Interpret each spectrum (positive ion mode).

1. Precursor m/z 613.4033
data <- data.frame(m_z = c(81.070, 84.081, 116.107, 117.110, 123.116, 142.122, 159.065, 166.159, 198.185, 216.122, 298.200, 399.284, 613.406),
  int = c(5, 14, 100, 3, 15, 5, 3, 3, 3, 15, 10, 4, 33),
  label = c("C6H9+", "C5H10N+", "C6H14NO+", NA, "C9H15+", "C8H16NO+", NA, NA, NA, "C10H18NO4+", "C16H28NO4+", NA, "C32H57N2O9+ precursor"))
What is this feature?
Likely formula C32H56N2O9 ([M+H]+, ion C32H57N2O9+). tR 3.3 min.

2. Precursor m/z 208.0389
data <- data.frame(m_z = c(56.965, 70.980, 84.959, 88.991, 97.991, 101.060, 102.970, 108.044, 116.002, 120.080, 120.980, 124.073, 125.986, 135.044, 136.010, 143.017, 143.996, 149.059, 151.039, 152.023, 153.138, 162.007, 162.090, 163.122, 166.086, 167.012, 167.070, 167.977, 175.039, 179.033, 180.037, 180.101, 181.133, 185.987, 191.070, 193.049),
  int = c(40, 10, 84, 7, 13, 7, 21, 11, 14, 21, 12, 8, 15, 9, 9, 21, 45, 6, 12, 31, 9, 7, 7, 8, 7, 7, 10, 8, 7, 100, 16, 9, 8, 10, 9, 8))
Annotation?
Low-mass fragments fit 101.060 C5H9O2+. tR 3.3 min.

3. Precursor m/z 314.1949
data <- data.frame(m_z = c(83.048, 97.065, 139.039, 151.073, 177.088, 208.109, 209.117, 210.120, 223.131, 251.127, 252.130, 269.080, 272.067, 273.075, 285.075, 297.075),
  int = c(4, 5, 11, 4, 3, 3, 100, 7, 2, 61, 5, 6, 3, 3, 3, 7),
  label = c(NA, "C6H9O+", "C7H7O3+", NA, NA, NA, "C12H17O3+", NA, NA, "C14H19O4+ loss of C2H9NO", NA, NA, NA, NA, NA, NA))
Which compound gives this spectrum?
Likely formula C16H24O5 ([M+NH4]+, ion C16H28NO5+). tR 3.4 min.

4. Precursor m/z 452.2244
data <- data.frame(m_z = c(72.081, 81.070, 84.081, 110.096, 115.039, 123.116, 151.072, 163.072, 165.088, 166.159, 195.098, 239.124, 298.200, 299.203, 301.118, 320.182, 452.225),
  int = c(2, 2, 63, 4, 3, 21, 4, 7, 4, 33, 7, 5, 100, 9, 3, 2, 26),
  label = c(NA, NA, "C5H10N+", "C7H12N+", NA, "C9H15+", "C7H12NaO2+", "C8H12NaO2+", "C8H14NaO2+", "C11H20N+", "C9H16NaO3+", "C11H20NaO4+", "C16H28NO4+", NA, NA, NA, "C21H35NNaO8+ precursor"))
What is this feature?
Tentatively COC(=O)CCC(=O)OCCN1C(C)(C)CC(OC(=O)CCC(=O)OC)CC1(C)C (C21H35NO8, [M+Na]+). tR 3.4 min.
Possible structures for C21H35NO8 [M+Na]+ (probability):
- COC(=O)CCC(=O)OCCN1C(C)(C)CC(OC(=O)CCC(=O)OC)CC1(C)C, p=52%
- not listed, p=48%

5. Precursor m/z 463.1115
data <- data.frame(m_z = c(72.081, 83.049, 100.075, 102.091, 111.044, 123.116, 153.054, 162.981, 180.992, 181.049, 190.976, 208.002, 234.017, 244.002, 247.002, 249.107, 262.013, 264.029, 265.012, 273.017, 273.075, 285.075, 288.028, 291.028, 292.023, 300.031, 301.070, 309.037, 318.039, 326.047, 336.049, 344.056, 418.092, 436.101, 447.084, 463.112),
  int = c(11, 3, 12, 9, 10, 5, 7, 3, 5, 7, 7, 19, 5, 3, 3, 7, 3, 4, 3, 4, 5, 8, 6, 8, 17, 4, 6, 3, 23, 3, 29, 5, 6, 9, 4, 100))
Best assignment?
Losses from the precursor: HCN to 436.101. Low-mass fragments fit 153.054 C8H9O3+, 123.116 C9H15+, 111.044 C6H7O2+, 102.091 C5H12NO+, 100.075 C5H10NO+, 83.049 C5H7O+, 72.081 C4H10N+. Candidate ion formulas, none certain: C24H19N2O8+ (score 0.13, explains 92%). tR 3.4 min.

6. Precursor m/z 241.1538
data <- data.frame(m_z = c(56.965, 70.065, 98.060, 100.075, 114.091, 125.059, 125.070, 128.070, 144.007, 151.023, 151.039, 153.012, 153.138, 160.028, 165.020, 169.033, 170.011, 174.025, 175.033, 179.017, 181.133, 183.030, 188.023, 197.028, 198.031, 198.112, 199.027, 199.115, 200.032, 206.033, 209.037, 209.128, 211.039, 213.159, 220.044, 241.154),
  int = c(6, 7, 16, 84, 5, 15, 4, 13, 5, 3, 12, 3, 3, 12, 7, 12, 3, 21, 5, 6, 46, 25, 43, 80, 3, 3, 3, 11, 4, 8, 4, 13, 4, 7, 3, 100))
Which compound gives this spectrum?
Likely formula C12H20N2O3 ([M+H]+, ion C12H21N2O3+). tR 3.4 min.

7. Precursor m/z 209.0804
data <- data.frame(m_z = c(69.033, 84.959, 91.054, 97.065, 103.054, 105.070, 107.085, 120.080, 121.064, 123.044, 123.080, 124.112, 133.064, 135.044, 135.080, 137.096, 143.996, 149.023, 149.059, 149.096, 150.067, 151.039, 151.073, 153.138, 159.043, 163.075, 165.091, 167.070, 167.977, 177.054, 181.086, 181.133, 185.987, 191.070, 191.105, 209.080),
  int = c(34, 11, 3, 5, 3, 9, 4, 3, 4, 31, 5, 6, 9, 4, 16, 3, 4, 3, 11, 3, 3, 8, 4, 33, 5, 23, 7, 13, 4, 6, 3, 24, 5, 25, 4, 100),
  label = c("C4H5O+", NA, "C7H7+", "C6H9O+", "C8H7+", "C8H9+", "C8H11+", NA, "C8H9O+ loss of C3H4O3", "C7H7O2+ loss of C4H6O2", "C8H11O+ loss of C3H2O3", NA, "C9H9O+ loss of C2H4O3", "C8H7O2+ loss of C3H6O2", "C9H11O+ loss of C2H2O3", "C9H13O+ loss of C2O3", NA, "C8H5O3+ loss of C3H8O", "C9H9O2+ loss of C2H4O2", NA, NA, "C8H7O3+ loss of C3H6O", NA, NA, "C10H7O2+ loss of CH6O2", "C10H11O2+ loss of CH2O2", "C10H13O2+ loss of CO2", "C9H11O3+ loss of C2H2O", NA, "C10H9O3+ loss of CH4O", "C10H13O3+ loss of CO", NA, NA, "C11H11O3+ loss of H2O", NA, "C11H13O4+ precursor"))
What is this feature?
Likely formula C11H12O4 ([M+H]+, ion C11H13O4+). tR 3.4 min.

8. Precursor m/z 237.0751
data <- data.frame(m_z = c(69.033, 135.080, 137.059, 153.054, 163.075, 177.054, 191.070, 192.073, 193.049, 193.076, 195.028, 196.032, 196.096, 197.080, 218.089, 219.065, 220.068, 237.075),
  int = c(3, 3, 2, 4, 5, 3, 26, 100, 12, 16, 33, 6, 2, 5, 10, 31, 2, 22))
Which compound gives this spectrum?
Likely formula C12H12O5 ([M+H]+, ion C12H13O5+). tR 3.4 min.

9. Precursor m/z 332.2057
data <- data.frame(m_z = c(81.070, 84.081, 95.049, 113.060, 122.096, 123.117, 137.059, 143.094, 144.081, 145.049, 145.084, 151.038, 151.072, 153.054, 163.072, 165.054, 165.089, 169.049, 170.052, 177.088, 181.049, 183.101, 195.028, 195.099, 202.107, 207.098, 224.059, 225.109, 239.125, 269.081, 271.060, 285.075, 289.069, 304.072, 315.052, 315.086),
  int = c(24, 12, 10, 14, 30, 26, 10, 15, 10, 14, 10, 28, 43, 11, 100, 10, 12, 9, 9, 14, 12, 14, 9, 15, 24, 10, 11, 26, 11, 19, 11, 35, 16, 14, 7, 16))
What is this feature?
Best ion formula, uncertain: C16H30NO6+. This scan alone may not settle the call. Some main peaks are unassigned, so the spectrum may be mixed. tR 3.5 min.

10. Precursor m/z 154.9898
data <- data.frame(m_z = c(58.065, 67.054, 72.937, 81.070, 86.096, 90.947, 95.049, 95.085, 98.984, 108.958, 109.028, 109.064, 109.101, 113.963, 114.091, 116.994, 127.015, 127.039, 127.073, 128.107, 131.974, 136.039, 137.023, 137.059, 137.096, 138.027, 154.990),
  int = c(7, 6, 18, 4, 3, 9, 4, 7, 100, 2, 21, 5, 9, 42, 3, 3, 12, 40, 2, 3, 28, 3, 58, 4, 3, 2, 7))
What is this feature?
Probably not a sample metabolite as such: iron adduct ion, FeC4H7N2O+. tR 3.5 min.

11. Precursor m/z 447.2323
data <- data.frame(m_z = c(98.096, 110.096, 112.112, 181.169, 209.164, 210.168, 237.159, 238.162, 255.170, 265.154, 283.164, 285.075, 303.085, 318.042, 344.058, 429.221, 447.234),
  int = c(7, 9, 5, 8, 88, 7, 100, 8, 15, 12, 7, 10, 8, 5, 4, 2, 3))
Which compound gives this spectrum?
Candidate ion formulas, none certain: C20H35N2O9+ (score 0.75, explains 71%). The first would be C20H34N2O9 as [M+H]+. Under C20H35N2O9+: peaks explained: 283.164 C14H23N2O4+, 265.154 C14H21N2O3+, 255.170 C13H23N2O3+, 237.159 C13H21N2O2+, 209.164 C12H21N2O+, 181.169 C11H21N2+, 112.112 C7H14N+, 110.096 C7H12N+, 98.096 C6H12N+. tR 3.5 min.

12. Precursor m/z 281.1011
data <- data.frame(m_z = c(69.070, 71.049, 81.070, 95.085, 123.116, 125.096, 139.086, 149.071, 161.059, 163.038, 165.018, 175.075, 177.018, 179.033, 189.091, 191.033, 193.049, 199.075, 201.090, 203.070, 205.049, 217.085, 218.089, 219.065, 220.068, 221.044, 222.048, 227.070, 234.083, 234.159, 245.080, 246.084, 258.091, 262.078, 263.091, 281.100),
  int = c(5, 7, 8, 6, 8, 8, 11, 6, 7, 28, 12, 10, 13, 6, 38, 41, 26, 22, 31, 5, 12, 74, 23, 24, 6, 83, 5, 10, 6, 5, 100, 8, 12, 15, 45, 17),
  label = c("C5H9+", "C4H7O+", "C6H9+", "C7H11+", NA, "C8H13O+", NA, NA, "C10H9O2+", "C9H7O3+", "C8H5O4+", "C11H11O2+", "C9H5O4+", "C9H7O4+", "C12H13O2+ loss of C2H4O4", "C10H7O4+ loss of C4H10O2", "C10H9O4+ loss of C4H8O2", "C13H11O2+ loss of CH6O4", "C13H13O2+ loss of CH4O4", "C12H11O3+ loss of C2H6O3", "C11H9O4+ loss of C3H8O2", "C13H13O3+ loss of CH2O2 + H2O", NA, "C12H11O4+ loss of C2H6O2", NA, "C11H9O5+ loss of C3H8O", NA, "C14H11O3+ loss of 3 H2O", NA, NA, "C14H13O4+ loss of 2 H2O", NA, NA, NA, "C14H15O5+ loss of H2O", "C14H17O6+ precursor"))
Identity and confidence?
Tentatively CC(O)CC(O)Cc1cc2cc(O)cc(O)c2c(=O)o1 (C14H16O6, [M+H]+). Class: Isocoumarins and derivatives. tR 3.5 min.
Possible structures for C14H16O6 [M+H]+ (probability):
- CC(O)CC(O)Cc1cc2cc(O)cc(O)c2c(=O)o1, p=57%
- not listed, p=43%

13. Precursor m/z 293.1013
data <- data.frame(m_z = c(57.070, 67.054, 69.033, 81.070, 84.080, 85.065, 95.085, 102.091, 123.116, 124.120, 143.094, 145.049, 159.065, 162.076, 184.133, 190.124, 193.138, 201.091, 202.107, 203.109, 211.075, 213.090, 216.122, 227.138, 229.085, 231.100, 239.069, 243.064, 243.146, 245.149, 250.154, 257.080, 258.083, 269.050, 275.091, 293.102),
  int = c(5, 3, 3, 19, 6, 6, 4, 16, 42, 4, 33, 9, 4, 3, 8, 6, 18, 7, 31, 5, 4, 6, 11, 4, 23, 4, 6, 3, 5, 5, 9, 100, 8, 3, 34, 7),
  label = c("C4H9+", NA, NA, "C6H9+", NA, "C5H9O+", NA, NA, NA, NA, NA, "C6H9O4+", "C7H11O4+", NA, NA, NA, NA, "C13H13O2+ loss of C2H4O4", NA, NA, NA, "C14H13O2+ loss of CH4O4", NA, NA, "C14H13O3+ loss of CH2O2 + H2O", "C14H15O3+ loss of CH2O3", "C15H11O3+ loss of 3 H2O", NA, NA, NA, NA, "C15H13O4+ loss of 2 H2O", NA, NA, "C15H15O5+ loss of H2O", "C15H17O6+ precursor"))
What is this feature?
Likely Altenuene, COc1cc(O)c2c(c1)C1=CC(O)C(O)CC1(C)OC2=O (C15H16O6, [M+H]+). tR 3.5 min.
Possible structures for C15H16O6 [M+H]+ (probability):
- Altenuene, COc1cc(O)c2c(c1)C1=CC(O)C(O)CC1(C)OC2=O, p=75%
- not listed, p=25%

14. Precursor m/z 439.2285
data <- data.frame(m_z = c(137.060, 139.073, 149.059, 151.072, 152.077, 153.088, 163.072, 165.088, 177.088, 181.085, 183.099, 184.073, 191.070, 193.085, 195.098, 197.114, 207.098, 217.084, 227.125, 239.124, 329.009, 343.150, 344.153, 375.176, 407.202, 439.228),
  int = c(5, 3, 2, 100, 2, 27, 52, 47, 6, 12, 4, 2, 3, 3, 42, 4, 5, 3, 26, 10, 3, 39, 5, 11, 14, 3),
  label = c("C8H9O2+", NA, NA, "C7H12NaO2+", NA, "C7H14NaO2+", "C8H12NaO2+", "C8H14NaO2+", "C9H14NaO2+", "C10H13O3+", NA, NA, NA, NA, "C9H16NaO3+", NA, "C10H16NaO3+", NA, "C10H20NaO4+", "C11H20NaO4+", NA, NA, NA, NA, "C20H32NaO7+ loss of CH4O", "C21H36NaO8+ precursor"))
Which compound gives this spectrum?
Best ion formula, uncertain: C21H36NaO8+. This ion alone may not settle the call. tR 3.5 min.

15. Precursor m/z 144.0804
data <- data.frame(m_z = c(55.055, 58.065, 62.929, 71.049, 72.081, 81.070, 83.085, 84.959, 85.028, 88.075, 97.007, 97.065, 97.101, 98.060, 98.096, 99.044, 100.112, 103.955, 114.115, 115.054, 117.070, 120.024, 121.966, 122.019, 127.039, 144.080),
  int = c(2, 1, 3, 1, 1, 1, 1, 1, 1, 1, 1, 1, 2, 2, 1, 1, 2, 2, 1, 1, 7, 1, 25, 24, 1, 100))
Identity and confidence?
Best ion formula, uncertain: C10H10N+. tR 3.5 min.

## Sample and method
Sample origin: Alternaria
Acquired on: Q Exactive
Method: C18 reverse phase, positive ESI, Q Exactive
Time: 3 weeks
Extract: ethyl acetate
Material: fungal culture extract
Title: Chemical and Genetic Fungal Diversity
Keywords: LCMS, ALTERNARIA
